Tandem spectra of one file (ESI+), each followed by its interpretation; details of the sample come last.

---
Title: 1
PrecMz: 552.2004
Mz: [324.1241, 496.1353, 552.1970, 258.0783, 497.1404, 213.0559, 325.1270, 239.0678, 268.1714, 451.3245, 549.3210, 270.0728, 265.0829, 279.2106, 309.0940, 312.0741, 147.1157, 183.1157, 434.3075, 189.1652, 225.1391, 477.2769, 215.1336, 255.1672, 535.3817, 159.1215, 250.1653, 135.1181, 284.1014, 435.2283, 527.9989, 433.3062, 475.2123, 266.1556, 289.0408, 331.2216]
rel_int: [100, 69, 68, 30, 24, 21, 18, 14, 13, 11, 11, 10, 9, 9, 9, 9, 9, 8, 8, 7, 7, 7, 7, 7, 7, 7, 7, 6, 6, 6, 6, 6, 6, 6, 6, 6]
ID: Neutral losses: C4H8 to 496.1353. Low-mass fragments fit 135.1181 C10H15+. Eluted at 7.4 min.

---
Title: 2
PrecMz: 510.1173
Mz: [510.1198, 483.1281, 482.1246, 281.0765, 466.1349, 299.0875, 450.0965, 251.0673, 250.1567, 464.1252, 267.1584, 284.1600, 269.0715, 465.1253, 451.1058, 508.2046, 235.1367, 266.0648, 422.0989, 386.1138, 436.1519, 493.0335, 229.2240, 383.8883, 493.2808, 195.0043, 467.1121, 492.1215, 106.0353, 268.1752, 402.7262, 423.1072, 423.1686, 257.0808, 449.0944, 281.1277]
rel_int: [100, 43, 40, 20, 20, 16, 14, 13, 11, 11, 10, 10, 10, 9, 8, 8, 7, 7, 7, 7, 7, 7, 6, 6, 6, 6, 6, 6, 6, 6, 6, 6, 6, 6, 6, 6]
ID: Neutral losses: CO to 482.1246, HNCO to 467.1121, C2H4O2 to 450.0965. Eluted at 7.3 min.

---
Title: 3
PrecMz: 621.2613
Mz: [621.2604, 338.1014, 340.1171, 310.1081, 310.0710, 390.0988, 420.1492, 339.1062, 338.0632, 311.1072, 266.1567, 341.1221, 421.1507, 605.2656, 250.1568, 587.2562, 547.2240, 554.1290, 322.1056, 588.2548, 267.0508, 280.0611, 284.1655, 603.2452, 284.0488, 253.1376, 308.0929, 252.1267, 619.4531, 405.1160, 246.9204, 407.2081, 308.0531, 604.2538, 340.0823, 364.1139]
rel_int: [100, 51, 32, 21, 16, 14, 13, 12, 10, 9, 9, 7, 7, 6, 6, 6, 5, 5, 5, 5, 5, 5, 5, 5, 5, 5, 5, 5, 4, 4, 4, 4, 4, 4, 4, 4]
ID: Ranked ion formulas (unconfirmed): C25H41N4O14+, score 0.09. Eluted at 8.3 min.

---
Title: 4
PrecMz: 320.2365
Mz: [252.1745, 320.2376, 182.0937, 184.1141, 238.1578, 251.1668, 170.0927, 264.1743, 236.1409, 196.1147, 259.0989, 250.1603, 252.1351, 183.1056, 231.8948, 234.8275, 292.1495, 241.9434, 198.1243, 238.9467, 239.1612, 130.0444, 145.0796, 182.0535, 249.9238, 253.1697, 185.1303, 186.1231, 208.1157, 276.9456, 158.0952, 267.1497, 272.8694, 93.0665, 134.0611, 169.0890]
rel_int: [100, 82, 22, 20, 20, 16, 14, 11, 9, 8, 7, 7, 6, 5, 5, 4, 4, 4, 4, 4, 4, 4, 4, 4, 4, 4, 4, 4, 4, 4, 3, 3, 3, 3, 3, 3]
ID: Tentative composition C23H30N+. (p = 0.61). Eluted at 9.8 min.
Assigned peaks: 238.1578 C17H20N+ (loss of C6H10) | 250.1603 C18H20N+ (loss of C5H10) | 252.1745 C18H22N+ (loss of C5H8) | 264.1743 C19H22N+ (loss of C4H8) | 320.2376 C23H30N+ precursor

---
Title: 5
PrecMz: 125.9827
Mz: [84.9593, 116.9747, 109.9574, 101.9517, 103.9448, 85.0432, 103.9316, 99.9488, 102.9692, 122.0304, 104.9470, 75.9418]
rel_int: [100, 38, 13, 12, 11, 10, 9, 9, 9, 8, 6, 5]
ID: Likely inorganic or metal-containing ion. (p = 0.80). Eluted at 15.0 min.

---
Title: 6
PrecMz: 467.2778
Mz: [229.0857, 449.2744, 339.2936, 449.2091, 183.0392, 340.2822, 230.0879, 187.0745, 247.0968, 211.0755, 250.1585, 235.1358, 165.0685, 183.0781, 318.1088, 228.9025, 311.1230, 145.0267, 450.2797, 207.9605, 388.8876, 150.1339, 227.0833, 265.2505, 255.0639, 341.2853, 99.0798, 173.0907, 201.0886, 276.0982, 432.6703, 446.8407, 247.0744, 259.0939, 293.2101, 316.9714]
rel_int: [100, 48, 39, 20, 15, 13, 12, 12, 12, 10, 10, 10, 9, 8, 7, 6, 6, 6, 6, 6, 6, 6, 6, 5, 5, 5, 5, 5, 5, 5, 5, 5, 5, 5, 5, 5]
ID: Tentative composition C29H39O5+. Some main peaks are unassigned, so the spectrum may be mixed. Eluted at 9.0 min.

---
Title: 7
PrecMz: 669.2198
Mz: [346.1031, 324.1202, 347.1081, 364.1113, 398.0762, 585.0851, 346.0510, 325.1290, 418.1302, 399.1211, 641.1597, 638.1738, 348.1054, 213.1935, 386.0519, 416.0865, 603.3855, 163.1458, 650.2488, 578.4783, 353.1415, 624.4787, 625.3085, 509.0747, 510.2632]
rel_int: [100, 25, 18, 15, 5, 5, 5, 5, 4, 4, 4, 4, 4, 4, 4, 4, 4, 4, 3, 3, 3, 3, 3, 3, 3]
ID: The ion is C38H34N2NaO8+. A better scan would help confirm this. (p = 0.91). Eluted at 6.9 min.
Assigned peaks: 346.1031 C19H17NNaO4+ | 398.0762 C25H13NNaO3+ | 638.1738 C37H29NNaO8+ (loss of CH5N)

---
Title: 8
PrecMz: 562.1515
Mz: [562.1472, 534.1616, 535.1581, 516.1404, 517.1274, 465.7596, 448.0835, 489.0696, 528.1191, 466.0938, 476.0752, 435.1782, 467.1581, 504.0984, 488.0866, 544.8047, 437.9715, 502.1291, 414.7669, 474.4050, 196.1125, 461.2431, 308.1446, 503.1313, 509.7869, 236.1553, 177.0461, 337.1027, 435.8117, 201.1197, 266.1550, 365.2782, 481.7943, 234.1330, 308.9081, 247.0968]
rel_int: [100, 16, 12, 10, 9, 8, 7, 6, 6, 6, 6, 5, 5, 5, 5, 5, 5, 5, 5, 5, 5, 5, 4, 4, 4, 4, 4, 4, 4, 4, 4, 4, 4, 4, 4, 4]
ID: Tentative composition C33H24NO8+. A better scan would help confirm this. Eluted at 8.7 min.

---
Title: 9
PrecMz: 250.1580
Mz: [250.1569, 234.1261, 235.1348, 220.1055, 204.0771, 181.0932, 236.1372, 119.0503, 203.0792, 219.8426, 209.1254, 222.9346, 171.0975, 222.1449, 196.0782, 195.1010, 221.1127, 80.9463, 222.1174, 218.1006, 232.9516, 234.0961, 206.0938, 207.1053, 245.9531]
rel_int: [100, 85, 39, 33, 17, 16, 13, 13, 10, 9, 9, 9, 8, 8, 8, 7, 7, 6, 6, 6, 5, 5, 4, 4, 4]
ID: Tentative composition C18H20N+. Eluted at 10.9 min.

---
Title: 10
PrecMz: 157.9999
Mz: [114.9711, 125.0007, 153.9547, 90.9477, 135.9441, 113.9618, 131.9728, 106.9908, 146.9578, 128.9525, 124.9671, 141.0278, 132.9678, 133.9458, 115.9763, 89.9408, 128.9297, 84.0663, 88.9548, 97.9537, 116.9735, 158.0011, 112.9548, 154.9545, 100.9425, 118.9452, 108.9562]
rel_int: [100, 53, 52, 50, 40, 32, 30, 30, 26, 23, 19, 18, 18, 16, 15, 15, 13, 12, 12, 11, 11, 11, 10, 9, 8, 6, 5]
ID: Likely inorganic or metal-containing ion. A better scan would help confirm this. (p = 0.70). Eluted at 15.0 min.

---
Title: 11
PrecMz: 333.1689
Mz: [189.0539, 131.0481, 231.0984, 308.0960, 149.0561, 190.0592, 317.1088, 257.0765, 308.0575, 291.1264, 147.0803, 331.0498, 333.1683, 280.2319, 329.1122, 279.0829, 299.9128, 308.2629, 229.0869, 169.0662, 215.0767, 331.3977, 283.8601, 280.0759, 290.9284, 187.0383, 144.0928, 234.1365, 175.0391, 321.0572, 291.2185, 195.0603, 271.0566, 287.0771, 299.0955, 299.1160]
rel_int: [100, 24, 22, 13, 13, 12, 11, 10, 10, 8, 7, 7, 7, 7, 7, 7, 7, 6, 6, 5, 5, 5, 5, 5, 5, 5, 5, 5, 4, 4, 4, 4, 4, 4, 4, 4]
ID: C19H25O5+; most likely C19H24O5 as [M+H]+. No structure assigned. (p = 0.77). Eluted at 7.0 min.
Assigned peaks: 131.0481 C9H7O+ | 147.0803 C10H11O+ | 175.0391 C10H7O3+ | 187.0383 C11H7O3+ | 189.0539 C11H9O3+ | 229.0869 C14H13O3+ | 333.1683 C19H25O5+ precursor

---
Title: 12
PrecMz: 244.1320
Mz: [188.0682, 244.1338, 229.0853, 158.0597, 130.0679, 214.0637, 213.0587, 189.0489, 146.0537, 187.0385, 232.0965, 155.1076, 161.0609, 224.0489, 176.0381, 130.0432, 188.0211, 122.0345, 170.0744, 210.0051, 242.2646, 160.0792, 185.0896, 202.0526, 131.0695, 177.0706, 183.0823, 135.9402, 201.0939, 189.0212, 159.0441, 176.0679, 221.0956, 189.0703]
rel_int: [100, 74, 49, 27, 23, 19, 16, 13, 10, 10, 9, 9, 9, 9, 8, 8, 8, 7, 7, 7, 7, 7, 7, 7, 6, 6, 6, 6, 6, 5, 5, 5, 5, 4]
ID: The ion is C15H18NO2+. A better scan would help confirm this. Some main peaks are unassigned, so the spectrum may be mixed. Eluted at 5.3 min.

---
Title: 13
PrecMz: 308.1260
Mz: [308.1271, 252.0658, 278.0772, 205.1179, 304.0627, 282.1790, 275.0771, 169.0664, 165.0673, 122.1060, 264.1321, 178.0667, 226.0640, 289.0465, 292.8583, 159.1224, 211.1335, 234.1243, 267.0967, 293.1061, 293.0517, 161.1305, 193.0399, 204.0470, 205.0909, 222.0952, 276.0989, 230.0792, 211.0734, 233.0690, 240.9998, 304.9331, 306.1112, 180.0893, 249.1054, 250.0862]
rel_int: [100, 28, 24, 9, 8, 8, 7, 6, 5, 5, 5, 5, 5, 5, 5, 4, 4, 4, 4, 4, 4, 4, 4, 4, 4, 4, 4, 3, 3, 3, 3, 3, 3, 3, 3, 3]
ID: Tentative composition C19H18NO3+. A better scan would help confirm this. Eluted at 7.3 min.

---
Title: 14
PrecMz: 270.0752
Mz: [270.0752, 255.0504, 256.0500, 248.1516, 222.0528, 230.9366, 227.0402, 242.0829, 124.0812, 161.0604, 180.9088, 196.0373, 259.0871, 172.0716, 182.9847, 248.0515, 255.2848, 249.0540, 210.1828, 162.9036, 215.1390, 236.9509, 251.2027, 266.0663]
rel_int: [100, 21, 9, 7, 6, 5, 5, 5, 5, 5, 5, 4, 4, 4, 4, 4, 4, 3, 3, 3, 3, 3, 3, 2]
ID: Tentative composition C15H12NO4+. A better scan would help confirm this. Eluted at 6.2 min.

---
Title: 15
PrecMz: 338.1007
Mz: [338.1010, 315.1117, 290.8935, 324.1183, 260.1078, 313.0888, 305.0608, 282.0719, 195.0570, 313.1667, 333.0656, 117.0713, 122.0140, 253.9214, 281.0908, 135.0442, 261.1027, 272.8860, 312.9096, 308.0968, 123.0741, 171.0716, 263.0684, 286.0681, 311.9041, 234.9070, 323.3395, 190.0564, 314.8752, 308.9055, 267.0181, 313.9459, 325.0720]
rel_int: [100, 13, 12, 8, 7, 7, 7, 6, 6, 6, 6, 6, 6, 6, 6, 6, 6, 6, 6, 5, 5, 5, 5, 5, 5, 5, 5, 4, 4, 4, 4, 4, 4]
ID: The ion is C17H17NNaO5+. Another ion of the same compound would help confirm this. Eluted at 6.0 min.

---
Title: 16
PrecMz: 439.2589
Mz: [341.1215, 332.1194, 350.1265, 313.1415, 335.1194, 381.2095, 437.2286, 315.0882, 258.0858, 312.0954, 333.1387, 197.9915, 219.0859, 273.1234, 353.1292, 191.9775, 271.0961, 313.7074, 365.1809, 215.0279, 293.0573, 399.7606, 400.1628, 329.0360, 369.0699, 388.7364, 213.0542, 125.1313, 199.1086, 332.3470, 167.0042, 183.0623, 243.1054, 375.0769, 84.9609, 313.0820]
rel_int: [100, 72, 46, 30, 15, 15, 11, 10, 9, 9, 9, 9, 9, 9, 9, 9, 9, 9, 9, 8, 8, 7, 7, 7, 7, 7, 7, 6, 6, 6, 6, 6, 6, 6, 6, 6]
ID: Low-mass fragments fit 125.1313 C9H17+. Eluted at 9.4 min.

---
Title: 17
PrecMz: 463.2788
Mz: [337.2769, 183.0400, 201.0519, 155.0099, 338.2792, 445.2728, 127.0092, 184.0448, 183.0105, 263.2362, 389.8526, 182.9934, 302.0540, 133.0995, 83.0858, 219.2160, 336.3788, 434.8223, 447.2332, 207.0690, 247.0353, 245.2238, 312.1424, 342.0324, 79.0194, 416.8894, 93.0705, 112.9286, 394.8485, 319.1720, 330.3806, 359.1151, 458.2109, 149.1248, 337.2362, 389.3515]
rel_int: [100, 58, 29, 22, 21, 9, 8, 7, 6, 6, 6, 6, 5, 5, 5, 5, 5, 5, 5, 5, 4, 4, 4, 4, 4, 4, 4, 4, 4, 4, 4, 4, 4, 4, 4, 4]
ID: Tentative composition C23H44O7P+. Eluted at 8.2 min.

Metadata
Species: Citrus sinensis
Acquired on: maXis 4G
Preparation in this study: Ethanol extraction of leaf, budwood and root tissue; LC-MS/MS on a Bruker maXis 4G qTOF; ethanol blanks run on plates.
Sample metadata: setting: orchard grove; strain: Hamlin scion; genotype: rootstock Swingle; disease rating: 2; health: Survivor; material: Roots; extract: ethanol
Project: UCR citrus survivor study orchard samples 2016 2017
